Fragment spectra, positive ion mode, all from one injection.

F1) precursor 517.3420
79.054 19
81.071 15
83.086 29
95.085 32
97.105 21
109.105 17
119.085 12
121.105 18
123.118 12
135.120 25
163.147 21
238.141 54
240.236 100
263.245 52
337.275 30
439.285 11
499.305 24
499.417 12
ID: Small ions: 95.085 C7H11+, 83.086 C6H11+, 79.054 C6H7+. No confident formula. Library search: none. tR 484 s.

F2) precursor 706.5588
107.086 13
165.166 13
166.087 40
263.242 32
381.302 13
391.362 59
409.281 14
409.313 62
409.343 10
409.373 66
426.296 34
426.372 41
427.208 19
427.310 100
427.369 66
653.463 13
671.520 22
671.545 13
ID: Neutral losses: H2O + NH3 to 671.520. Small ions: 166.087 C9H12NO2+, 107.086 C8H11+. No confident formula. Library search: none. tR 505 s.

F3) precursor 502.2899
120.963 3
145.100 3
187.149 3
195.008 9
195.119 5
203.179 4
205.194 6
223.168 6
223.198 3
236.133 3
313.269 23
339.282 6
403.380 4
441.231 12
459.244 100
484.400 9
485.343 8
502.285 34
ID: The ion is C23H46NNaO7P+. This ion alone may not settle the call. tR 502 s.

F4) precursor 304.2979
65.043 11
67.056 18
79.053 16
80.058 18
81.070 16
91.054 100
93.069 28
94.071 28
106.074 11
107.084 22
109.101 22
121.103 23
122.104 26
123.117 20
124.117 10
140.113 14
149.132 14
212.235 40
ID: [M]+ of C21H38N; probably Benzododecinium, CCCCCCCCCCCC[N+](C)(C)Cc1ccccc1 or a near isomer. Likely class: Benzene and substituted derivatives. This scan alone may not settle the call. tR 517 s.
Candidates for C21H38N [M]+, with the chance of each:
  Benzododecinium, CCCCCCCCCCCC[N+](C)(C)Cc1ccccc1, p=0.83
  not listed, p=0.17

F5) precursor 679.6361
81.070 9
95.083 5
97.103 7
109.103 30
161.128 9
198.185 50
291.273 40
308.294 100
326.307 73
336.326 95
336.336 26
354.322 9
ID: Small ions: 81.070 C6H9+. Formula candidates: C42H83N2O4+, score 0.50. If right, neutral C42H82N2O4, [M+H]+. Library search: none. tR 490 s.

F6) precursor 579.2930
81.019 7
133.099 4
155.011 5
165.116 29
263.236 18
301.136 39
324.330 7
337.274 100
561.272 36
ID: Tentatively the lipid LPI 18:2 (C27H49O12P, [M+H-H2O]+). tR 480 s.

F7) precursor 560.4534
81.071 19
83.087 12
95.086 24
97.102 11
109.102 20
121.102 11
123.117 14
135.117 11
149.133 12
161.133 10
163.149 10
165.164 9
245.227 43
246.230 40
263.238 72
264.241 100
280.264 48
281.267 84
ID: Small ions: 109.102 C8H13+, 95.086 C7H11+, 81.071 C6H9+. No confident formula. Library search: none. tR 508 s.

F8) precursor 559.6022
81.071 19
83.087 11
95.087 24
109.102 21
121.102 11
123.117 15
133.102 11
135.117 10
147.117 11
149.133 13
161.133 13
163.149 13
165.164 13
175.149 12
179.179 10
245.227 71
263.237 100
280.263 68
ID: Small ions: 123.117 C9H15+, 109.102 C8H13+, 95.087 C7H11+. No confident formula. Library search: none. tR 512 s.

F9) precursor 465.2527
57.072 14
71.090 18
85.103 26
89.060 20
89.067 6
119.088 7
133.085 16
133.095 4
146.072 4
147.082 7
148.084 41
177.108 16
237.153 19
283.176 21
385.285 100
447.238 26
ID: Neutral losses: HPO3 to 385.285. Small ions: 89.060 C4H9O2+. Often a marker: 89.060 (polyethylene glycol unit); isomers are possible. No confident formula. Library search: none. tR 476 s.

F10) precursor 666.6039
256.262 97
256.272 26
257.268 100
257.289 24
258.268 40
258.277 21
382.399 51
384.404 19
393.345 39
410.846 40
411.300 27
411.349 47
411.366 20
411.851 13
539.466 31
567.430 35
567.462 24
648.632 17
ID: Ion formula probably C41H80NO5+. tR 524 s.

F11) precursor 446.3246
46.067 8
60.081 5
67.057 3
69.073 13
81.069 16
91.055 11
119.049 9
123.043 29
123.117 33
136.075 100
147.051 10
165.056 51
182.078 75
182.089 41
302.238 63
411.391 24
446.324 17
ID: Small ions: 123.117 C9H15+, 91.055 C7H7+. No confident formula. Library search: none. tR 518 s.

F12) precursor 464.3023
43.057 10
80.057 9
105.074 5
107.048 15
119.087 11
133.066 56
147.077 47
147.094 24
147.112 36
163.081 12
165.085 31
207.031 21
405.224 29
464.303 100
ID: The ion is C26H42NO6+. This scan alone may not settle the call. tR 492 s.

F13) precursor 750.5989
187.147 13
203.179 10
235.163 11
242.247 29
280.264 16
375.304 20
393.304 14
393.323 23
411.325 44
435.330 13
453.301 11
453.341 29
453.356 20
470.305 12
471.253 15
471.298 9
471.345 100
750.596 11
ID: Formula candidates: C41H85NO8P+, score 0.56. If right, neutral C41H84NO8P, [M+H]+. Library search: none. tR 502 s.

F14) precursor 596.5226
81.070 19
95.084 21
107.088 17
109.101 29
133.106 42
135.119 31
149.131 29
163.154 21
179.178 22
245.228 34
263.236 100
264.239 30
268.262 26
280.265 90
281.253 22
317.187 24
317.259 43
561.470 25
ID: Ion formula probably C36H70NO5+. tR 508 s.

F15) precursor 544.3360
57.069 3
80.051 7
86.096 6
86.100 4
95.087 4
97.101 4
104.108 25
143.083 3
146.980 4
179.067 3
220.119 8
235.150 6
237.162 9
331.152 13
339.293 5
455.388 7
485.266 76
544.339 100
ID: Tentatively the lipid LPC 18:1 (C26H52NO7P, [M+Na]+). This ion alone may not settle the call. tR 495 s.

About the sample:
Source given for the study: unidentified soil organisms
Mass spectrometer: TripleTOF 5600
Method: positive mode, TripleTOF 5600
Material: soil
Data set: Nitrogen deposition soil samples
Keywords: untargeted soil metabolomics
Accession: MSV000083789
